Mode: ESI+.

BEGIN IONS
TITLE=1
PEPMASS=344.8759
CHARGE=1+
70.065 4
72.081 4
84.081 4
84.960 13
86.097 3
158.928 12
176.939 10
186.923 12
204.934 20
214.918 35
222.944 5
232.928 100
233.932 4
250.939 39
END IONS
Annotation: Reads as inorganic or metal-containing ion. (p = 0.80). tR 26 s.

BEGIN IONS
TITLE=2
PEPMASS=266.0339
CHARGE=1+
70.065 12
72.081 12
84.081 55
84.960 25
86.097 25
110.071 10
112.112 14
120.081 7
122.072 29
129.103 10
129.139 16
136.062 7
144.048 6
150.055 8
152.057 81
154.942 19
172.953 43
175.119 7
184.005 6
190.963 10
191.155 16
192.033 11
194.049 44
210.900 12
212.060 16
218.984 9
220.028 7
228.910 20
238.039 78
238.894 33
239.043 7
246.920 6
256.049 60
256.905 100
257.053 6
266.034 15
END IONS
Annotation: Precursor loses CO to 238.039, C2H2O3 to 192.033. Fragments with one fitting formula: 136.062 C5H6N5+, 122.072 C6H8N3+, 84.081 C5H10N+, 72.081 C4H10N+, 70.065 C4H8N+. Formula: undetermined. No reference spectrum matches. tR 21 s.

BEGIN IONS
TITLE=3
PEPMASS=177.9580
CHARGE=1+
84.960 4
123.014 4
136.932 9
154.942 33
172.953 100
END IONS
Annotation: Reads as inorganic or metal-containing ion. (p = 0.80). tR 19 s.

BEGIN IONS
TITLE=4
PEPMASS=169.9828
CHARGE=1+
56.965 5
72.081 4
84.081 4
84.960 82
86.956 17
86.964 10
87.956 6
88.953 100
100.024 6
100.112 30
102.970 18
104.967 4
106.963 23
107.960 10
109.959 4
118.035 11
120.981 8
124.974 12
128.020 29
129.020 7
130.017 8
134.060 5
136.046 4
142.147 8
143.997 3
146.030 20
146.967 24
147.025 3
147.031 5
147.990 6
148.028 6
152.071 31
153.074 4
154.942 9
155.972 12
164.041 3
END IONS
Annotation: Formula: undetermined. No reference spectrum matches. tR 17 s.

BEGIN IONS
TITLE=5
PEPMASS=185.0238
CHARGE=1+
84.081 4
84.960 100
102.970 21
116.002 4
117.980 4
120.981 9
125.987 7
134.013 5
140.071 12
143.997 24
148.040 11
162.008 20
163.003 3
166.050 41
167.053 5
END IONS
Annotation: Reads as calcium adduct ion (CaC5H9N2O3+). (p = 0.93). tR 23 s.

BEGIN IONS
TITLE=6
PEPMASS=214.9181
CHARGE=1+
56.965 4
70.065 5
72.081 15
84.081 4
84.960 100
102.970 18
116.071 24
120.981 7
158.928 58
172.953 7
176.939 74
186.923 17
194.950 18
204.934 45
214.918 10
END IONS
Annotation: Reads as inorganic or metal-containing ion. (p = 0.80). tR 25 s.

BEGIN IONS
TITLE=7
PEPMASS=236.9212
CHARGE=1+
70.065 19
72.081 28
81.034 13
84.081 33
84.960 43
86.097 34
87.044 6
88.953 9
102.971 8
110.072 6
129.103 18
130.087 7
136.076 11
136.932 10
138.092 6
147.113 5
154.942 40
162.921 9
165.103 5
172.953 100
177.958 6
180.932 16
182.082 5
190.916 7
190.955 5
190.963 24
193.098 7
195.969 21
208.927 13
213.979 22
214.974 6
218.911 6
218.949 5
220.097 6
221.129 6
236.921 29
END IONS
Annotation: Precursor loses CO to 208.927. Formula: undetermined. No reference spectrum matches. tR 26 s.

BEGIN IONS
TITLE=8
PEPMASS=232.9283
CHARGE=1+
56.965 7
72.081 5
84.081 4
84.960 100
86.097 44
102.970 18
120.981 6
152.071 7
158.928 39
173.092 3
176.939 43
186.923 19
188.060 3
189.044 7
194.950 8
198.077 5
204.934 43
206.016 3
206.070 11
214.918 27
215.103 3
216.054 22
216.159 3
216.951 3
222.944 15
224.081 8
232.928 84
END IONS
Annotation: Reads as inorganic or metal-containing ion. (p = 0.80). tR 20 s.

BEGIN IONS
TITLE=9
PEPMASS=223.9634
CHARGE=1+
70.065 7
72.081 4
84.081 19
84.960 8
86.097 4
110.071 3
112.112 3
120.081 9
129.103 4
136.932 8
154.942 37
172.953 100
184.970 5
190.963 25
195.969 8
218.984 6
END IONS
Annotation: Reads as inorganic or metal-containing ion. (p = 0.80). tR 18 s.

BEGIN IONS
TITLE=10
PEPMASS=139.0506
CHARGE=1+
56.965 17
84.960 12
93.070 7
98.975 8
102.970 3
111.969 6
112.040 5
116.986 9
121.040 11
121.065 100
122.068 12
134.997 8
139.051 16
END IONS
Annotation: Composition C6H7N2O2+; not identified further. This scan alone may not settle the call. Some main peaks are unassigned, so the spectrum may be mixed. tR 20 s.

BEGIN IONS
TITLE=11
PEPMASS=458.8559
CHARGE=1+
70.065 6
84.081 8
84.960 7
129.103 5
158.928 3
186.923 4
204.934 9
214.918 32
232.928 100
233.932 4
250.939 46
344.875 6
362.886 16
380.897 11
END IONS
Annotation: Reads as inorganic or metal-containing ion. (p = 0.80). tR 18 s.

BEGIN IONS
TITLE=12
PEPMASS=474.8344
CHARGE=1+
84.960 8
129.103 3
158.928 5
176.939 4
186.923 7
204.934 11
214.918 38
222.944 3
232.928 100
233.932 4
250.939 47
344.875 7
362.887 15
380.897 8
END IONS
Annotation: Reads as inorganic or metal-containing ion. (p = 0.80). tR 15 s.

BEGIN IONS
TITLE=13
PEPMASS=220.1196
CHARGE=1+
56.050 3 C3H6N+
56.965 2
58.066 1 C3H8N+
70.065 3 C4H8N+
72.081 10 C4H10N+
74.060 20 C3H8NO+
75.064 1
81.034 1 C5H5O+
84.044 2 C4H6NO+
84.081 6 C5H10N+
84.960 7
86.097 4
88.953 1
102.970 2
110.072 3 C5H8N3+
118.086 4
125.024 1
129.103 2
130.087 1
136.062 3 C5H6N5+
136.076 3 C8H10NO+
148.062 14 C6H6N5+
149.107 1 C9H13N2+
150.066 3
154.942 2
160.062 3 C7H6N5+
172.953 5
173.129 3
175.119 1
190.963 1
193.004 3
198.002 1
202.109 4 C10H12N5+
204.114 3
211.015 2
220.119 100 C10H14N5O+ precursor
END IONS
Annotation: Ion formula probably C10H14N5O+. (p = 0.84). tR 19 s.
Ranked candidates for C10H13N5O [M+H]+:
Zeatin, CC(=CCNc1nc[nH]c2ncnc1-2)CO: 0.26
other: 0.74

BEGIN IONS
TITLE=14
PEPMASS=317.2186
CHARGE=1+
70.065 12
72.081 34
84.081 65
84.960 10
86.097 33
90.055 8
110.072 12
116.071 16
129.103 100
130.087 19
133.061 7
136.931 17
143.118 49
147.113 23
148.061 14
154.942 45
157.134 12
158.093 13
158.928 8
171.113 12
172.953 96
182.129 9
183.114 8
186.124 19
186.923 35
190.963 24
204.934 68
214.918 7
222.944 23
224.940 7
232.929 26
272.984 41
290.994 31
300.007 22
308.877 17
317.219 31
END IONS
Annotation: Likely formula C14H28N4O4 ([M+H]+, ion C14H29N4O4+). tR 20 s.

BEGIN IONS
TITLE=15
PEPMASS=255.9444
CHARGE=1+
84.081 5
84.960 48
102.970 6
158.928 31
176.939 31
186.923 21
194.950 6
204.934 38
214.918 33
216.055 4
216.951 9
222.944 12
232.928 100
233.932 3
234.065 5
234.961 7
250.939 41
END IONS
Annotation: Reads as inorganic or metal-containing ion. (p = 0.80). tR 23 s.

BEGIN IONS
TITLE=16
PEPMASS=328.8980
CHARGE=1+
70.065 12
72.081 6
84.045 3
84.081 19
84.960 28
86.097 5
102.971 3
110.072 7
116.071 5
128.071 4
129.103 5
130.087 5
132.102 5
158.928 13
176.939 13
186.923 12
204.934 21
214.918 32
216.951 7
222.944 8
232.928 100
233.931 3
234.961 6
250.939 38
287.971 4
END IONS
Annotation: Reads as inorganic or metal-containing ion. (p = 0.80). tR 15 s.

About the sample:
Species: Homo sapiens
Acquired on: Q Exactive
Preparation in this study: Fecal samples analysed by untargeted LC-MS on a Q Exactive.
Material: feces
Clinical group: inflammatory bowel disease
Title: IBD Stool Samples Metabolomics
Repository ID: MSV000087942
